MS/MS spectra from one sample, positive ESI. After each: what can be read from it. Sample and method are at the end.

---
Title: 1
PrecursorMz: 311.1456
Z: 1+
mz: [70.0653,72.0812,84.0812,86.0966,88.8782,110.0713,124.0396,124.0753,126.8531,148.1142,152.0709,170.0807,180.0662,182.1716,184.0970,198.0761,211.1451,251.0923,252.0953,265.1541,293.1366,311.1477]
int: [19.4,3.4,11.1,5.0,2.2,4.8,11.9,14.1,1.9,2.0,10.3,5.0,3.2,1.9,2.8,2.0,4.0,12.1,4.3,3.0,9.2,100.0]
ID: [2M+H]+ of C6H9N3O2; best candidate, uncertain: histidine, NC(Cc1c[nH]cn1)C(=O)O. Another ion of the same compound would help confirm this. RT = 147 s.
Fragment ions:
70.0653 C4H8N+
72.0812 C4H10N+
84.0812 C5H10N+
86.0966 C5H12N+
110.0713 C5H8N3+
124.0396 C6H6NO2+ (loss of C6H13N5O2)
124.0753 C7H10NO+ (loss of C5H9N5O3)
152.0709 C8H10NO2+ (loss of C4H9N5O2)
170.0807 C8H12NO3+ (loss of C4H7N5O)
180.0662 C9H10NO3+ (loss of C3H9N5O)
184.0970 C9H14NO3+ (loss of C3H5N5O)
198.0761 C9H12NO4+ (loss of C3H7N5)
293.1366 C12H17N6O3+ (loss of H2O)
311.1477 C12H19N6O4+ (precursor)

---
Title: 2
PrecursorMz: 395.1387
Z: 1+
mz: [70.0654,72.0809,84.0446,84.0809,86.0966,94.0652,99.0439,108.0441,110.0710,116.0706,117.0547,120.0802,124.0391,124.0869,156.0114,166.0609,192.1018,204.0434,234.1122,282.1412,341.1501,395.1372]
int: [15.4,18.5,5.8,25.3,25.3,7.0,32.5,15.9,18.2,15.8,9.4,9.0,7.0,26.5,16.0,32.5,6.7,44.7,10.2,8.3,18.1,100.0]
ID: Likely formula C17H22N4O5S ([M+H]+, ion C17H23N4O5S+). Class: Benzene and substituted derivatives. This scan alone may not settle the call. RT = 147 s.
Fragment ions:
70.0654 C4H8N+
72.0809 C4H10N+
84.0446 C4H6NO+
84.0809 C5H10N+
86.0966 C5H12N+
94.0652 C6H8N+
99.0439 C5H7O2+
108.0441 C6H6NO+
110.0710 C5H8N3+
116.0706 C5H10NO2+
117.0547 C5H9O3+
120.0802 C8H10N+
124.0391 C6H6NO2+
124.0869 C6H10N3+
156.0114 C6H6NO2S+
166.0609 C7H8N3O2+
192.1018 C11H14NO2+
234.1122 C13H16NO3+ (loss of C4H7N3O2S)
395.1372 C17H23N4O5S+ (precursor)

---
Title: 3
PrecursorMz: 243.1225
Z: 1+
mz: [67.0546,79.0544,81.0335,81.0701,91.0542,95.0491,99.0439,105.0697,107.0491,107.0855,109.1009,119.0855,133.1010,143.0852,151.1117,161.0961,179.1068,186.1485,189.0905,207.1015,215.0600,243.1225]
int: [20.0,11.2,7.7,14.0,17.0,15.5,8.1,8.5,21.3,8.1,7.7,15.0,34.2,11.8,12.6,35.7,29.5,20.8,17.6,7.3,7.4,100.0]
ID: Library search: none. Formula: undetermined. Neutral losses: 2 H2O to 207.1015, 3 H2O to 189.0905, CH2O2 + H2O to 179.1068, C6H10O5 to 81.0701. Small ions: 151.1117 C10H15O+, 133.1010 C10H13+, 119.0855 C9H11+, 109.1009 C8H13+, 107.0855 C8H11+, 107.0491 C7H7O+, 105.0697 C8H9+, 99.0439 C5H7O2+, 95.0491 C6H7O+, 91.0542 C7H7+, 81.0701 C6H9+, 81.0335 C5H5O+, 79.0544 C6H7+, 67.0546 C5H7+. RT = 144 s

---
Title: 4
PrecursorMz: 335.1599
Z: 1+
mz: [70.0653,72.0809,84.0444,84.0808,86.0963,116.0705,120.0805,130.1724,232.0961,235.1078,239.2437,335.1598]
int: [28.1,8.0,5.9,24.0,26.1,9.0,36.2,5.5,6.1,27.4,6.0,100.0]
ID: Ion formula probably C17H23N2O5+. Class: Carboxylic acids and derivatives. RT = 147 s.
Fragment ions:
70.0653 C4H8N+
72.0809 C4H10N+
84.0444 C4H6NO+
84.0808 C5H10N+
86.0963 C5H12N+
116.0705 C5H10NO2+
120.0805 C8H10N+
232.0961 C13H14NO3+ (loss of C4H9NO2)
235.1078 C12H15N2O3+ (loss of C5H8O2)
335.1598 C17H23N2O5+ (precursor)

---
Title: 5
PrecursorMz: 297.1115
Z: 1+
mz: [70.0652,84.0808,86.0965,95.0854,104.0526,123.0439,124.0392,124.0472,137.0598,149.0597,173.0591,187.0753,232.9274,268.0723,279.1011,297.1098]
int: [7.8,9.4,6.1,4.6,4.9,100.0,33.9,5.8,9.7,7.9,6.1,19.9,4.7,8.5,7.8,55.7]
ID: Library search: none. Ranked ion formulas (unconfirmed): C10H21N2O6S+, score 0.09. Small ions: 124.0392 C6H6NO2+, 123.0439 C7H7O2+, 86.0965 C5H12N+, 84.0808 C5H10N+, 70.0652 C4H8N+. RT = 145 s

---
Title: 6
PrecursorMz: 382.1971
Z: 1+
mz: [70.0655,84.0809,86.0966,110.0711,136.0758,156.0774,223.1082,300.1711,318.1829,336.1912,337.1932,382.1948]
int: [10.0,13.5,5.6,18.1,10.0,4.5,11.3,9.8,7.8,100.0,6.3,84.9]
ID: Likely formula C18H27N3O6 ([M+H]+, ion C18H28N3O6+). This scan alone may not settle the call. RT = 145 s.
Fragment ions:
70.0655 C4H8N+
84.0809 C5H10N+
86.0966 C5H12N+
110.0711 C5H8N3+
136.0758 C8H10NO+
156.0774 C6H10N3O2+
223.1082 C11H15N2O3+ (loss of C7H13NO3)
300.1711 C17H22N3O2+ (loss of CH6O4)
336.1912 C17H26N3O4+ (loss of CH2O2)
382.1948 C18H28N3O6+ (precursor)

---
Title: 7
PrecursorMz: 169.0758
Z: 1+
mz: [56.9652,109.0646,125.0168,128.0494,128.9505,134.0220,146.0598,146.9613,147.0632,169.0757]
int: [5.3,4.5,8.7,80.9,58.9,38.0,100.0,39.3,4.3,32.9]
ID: Likely calcium adduct ion: CaC5H13N4+. RT = 144 s

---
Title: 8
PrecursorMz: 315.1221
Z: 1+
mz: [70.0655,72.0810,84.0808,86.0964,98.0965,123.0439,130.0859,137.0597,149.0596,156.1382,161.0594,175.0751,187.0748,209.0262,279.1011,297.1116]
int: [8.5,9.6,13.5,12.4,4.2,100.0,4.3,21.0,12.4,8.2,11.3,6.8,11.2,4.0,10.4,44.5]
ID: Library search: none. Formula: undetermined. Neutral losses: H2O to 297.1116, 2 H2O to 279.1011. Small ions: 156.1382 C9H18NO+, 123.0439 C7H7O2+, 86.0964 C5H12N+, 84.0808 C5H10N+, 72.0810 C4H10N+, 70.0655 C4H8N+. RT = 145 s

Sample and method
Source: Mus musculus
Acquired on: Q Exactive
Study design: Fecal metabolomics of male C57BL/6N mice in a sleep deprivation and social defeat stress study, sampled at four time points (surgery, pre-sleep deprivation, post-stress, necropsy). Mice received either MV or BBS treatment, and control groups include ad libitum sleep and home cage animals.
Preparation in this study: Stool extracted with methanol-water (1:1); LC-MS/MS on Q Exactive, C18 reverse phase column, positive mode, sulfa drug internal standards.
Extract: methanol-water (1:1)
Strain: C57BL/6N
Material: stool
Sleep: sleep deprivation
Latitude and longitude as deposited: 42.06 N, 87.67 W
Treatment: BBS (control)
Time: post stress
Method: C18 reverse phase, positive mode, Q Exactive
Study: ONR Primary - Stool
